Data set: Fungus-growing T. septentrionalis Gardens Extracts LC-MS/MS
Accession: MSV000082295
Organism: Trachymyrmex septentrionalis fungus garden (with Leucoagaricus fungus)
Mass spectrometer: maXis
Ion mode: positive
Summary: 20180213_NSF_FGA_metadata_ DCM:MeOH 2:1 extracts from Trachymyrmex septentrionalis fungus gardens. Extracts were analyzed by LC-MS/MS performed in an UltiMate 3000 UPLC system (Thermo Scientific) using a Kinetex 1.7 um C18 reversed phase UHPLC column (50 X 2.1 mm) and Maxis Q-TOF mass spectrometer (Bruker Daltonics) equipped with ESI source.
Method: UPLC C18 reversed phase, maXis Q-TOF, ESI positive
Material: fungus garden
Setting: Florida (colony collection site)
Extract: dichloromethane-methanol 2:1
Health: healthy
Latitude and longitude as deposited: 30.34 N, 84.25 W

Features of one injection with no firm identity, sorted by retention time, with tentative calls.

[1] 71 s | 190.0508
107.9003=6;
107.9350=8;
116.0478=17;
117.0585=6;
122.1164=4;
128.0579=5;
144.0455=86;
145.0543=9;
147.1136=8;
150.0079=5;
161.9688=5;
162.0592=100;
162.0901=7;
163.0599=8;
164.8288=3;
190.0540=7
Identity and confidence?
Best ion formula, uncertain: C10H8NO3+. This scan alone may not settle the call.

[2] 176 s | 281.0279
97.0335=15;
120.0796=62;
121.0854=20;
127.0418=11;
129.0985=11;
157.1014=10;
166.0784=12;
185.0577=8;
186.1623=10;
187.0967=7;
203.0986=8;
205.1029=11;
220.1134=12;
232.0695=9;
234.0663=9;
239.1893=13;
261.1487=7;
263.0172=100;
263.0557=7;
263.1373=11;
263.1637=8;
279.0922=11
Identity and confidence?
Precursor loses H2O to 263.0172. Formula candidates: C12H14BrN2O+ (score 0.18, explains 32%). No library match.

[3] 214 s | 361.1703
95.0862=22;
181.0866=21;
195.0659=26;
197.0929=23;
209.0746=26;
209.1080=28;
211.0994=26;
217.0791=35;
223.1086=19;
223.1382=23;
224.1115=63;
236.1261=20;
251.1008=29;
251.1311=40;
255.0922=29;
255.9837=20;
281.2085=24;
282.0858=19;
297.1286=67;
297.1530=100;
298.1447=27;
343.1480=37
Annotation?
Precursor loses CH2O2 + H2O to 297.1530. Low-mass fragments fit 95.0862 C7H11+. No confident formula. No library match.

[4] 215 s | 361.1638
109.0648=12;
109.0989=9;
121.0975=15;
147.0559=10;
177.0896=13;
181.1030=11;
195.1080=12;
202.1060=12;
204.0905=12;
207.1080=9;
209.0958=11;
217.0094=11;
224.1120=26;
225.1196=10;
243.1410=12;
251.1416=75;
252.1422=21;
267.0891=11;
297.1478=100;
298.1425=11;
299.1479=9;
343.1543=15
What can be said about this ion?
C20H25O6+; most likely C20H24O6 as [M+H]+. No structure assigned. Confidence 0.78.
Assigned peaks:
  343.1543 C20H23O5+ loss of H2O
  298.1425 C15H22O6+•
  297.1478 C19H21O3+ loss of CH2O2 + H2O
  251.1416 C18H19O+ loss of C2H6O5
  209.0958 C15H13O+ loss of C5H12O5
  109.0648 C7H9O+

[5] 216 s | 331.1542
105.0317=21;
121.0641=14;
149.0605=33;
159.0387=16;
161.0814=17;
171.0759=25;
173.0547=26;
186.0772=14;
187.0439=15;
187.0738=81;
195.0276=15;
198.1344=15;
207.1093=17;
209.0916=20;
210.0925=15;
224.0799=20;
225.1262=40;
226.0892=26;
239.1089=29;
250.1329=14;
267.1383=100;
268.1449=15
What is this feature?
The ion is C19H23O5+. Much of the strong signal is not assigned to this ion.

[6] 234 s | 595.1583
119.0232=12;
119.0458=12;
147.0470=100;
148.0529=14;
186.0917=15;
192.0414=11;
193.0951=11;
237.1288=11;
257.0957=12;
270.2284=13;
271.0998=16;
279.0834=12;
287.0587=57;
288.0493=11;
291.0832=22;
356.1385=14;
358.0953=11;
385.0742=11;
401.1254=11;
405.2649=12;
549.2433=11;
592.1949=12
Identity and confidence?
Formula candidates: C26H31N2O12S+ (score 0.09, explains 87%). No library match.

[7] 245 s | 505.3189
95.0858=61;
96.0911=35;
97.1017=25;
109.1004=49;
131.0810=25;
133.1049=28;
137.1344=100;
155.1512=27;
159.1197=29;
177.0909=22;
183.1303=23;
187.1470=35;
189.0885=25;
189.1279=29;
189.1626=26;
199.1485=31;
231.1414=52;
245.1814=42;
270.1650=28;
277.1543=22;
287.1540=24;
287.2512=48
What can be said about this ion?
Low-mass fragments fit 131.0810 C5H11N2O2+, 97.1017 C7H13+, 95.0858 C7H11+. No confident formula. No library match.

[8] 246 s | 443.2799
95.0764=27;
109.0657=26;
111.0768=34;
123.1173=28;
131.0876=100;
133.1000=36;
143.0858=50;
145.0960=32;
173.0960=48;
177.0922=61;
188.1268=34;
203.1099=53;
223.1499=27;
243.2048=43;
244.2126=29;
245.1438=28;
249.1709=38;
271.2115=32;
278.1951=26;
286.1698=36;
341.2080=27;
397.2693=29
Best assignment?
Low-mass fragments fit 143.0858 C11H11+, 123.1173 C9H15+, 109.0657 C7H9O+. No confident formula. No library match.

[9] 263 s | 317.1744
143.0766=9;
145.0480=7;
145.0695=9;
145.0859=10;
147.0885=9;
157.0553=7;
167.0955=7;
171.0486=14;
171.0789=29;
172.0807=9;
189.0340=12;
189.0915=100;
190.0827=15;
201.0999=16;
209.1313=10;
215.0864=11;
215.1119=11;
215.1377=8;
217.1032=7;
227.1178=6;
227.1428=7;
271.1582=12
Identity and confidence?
C19H25O4+; most likely C19H24O4 as [M+H]+. No structure assigned. Confidence 0.82.
Assigned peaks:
  227.1428 C16H19O+ loss of C3H6O3
  215.0864 C17H11+ loss of C2H14O4
  209.1313 C16H17+ loss of C3H8O4
  189.0915 C12H13O2+ loss of C7H12O2
  145.0859 C7H13O3+ loss of C12H12O

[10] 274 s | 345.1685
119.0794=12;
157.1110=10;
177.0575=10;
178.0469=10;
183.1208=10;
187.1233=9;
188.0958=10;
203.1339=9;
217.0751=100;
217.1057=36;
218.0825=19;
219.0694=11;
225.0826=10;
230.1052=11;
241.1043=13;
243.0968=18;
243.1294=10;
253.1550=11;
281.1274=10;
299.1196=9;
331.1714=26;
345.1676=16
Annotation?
The ion is C20H25O5+. This scan alone may not settle the call. Much of the strong signal is not assigned to this ion.

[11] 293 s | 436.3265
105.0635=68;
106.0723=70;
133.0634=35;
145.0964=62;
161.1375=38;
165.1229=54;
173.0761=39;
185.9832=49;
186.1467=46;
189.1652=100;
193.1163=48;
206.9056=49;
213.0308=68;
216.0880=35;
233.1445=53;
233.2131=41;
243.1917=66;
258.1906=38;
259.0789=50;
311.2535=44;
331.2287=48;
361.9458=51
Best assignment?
Low-mass fragments fit 165.1229 C6H17N2O3+, 145.0964 C6H13N2O2+. No confident formula. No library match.

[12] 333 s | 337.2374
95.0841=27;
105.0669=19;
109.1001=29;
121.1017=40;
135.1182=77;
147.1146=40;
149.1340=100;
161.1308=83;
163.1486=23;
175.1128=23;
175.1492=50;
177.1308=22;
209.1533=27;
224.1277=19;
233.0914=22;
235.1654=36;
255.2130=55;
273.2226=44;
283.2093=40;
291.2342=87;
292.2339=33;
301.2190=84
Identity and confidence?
Best ion formula, uncertain: C20H33O4+. The call may need more than this one scan.

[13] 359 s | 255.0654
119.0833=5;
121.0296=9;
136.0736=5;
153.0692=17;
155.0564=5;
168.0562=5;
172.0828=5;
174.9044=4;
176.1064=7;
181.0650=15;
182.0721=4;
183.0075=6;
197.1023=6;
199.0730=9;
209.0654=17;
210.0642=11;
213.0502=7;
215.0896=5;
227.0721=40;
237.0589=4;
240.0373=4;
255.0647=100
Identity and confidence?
C15H11O4+; most likely C15H10O4 as [M+H]+. No structure assigned.

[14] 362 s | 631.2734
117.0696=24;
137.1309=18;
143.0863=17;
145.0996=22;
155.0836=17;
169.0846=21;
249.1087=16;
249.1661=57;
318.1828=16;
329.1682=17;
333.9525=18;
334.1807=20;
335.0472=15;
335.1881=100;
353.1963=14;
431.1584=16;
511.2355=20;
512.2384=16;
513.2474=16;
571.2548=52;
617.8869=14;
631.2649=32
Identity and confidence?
Precursor loses C2H4O2 to 571.2548. Low-mass fragments fit 143.0863 C11H11+, 117.0696 C9H9+. No confident formula. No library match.

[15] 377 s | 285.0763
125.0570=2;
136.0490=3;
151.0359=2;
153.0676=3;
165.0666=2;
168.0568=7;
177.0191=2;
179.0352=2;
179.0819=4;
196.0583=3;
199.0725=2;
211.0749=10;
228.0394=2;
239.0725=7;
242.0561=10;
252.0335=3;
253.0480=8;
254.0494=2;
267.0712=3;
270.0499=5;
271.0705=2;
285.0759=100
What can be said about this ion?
The ion is C16H13O5+.

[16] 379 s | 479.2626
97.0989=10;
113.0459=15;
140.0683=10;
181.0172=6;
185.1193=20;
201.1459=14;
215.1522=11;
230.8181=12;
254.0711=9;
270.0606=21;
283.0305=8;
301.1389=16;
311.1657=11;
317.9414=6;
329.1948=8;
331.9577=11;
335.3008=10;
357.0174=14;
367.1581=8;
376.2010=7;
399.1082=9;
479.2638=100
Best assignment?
Best ion formula, uncertain: C24H40NaO8+. This ion alone may not settle the call.

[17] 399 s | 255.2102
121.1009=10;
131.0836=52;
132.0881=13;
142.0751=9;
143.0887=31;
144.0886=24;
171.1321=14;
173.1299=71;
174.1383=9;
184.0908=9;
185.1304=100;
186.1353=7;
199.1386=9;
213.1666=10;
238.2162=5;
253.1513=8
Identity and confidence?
Best ion formula, uncertain: C19H27+. The call may need more than this one scan. Much of the strong signal is not assigned to this ion.

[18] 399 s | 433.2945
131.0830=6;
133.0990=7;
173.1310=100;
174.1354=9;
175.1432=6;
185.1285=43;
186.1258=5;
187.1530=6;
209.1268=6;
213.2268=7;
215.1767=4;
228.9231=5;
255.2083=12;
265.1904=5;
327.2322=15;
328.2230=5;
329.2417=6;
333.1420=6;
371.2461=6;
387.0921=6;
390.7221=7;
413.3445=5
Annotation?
The ion is C26H41O5+.

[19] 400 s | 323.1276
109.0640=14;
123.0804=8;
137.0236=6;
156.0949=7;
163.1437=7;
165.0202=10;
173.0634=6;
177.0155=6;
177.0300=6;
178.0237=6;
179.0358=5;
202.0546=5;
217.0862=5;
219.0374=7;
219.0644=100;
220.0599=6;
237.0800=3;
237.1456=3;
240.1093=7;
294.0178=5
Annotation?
C20H19O4+; most likely C20H18O4 as [M+H]+. No structure assigned. Confidence 0.74.
Assigned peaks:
  219.0644 C12H11O4+ loss of C8H8
  217.0862 C13H13O3+ loss of C7H6O
  137.0236 C7H5O3+ loss of C13H14O
  123.0804 C8H11O+
  109.0640 C7H9O+

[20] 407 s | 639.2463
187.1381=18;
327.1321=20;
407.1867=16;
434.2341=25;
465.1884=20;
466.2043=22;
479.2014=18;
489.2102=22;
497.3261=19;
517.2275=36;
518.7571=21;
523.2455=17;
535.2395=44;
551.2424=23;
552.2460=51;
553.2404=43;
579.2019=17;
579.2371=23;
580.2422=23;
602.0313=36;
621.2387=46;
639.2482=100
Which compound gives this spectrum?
C35H35N4O8+; most likely C35H34N4O8 as [M+H]+. No structure assigned. This scan alone may not settle the call. Confidence 0.86.
Assigned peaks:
  639.2482 C35H35N4O8+ (precursor)
  621.2387 C35H33N4O7+ loss of H2O
  580.2422 C34H34N3O6+ loss of CHNO2
  579.2371 C34H33N3O6+•
  552.2460 C33H34N3O5+ loss of C2HNO3
  535.2395 C34H33NO5+•
  479.2014 C33H25N3O+•

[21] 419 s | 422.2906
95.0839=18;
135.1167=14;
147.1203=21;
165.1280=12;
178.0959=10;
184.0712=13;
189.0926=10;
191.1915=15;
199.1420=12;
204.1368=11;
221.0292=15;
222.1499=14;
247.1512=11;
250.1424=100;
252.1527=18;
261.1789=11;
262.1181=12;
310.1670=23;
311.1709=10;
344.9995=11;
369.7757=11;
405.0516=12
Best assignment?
Best ion formula, uncertain: C24H40NO5+. Confidence 0.59.
Assigned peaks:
  310.1670 C16H24NO5+ loss of C8H16
  262.1181 C15H18O4+•
  250.1424 C14H20NO3+ loss of C10H20O2
  222.1499 C13H20NO2+
  189.0926 C12H13O2+
  165.1280 C11H17O+
  135.1167 C10H15+

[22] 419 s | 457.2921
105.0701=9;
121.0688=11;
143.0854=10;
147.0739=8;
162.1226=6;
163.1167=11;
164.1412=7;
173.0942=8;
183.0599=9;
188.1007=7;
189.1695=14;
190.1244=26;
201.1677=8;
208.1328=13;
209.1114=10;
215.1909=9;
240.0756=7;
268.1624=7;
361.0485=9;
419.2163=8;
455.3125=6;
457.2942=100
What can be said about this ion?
Low-mass fragments fit 162.1226 C6H16N3O2+, 143.0854 C11H11+, 105.0701 C8H9+. No confident formula. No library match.
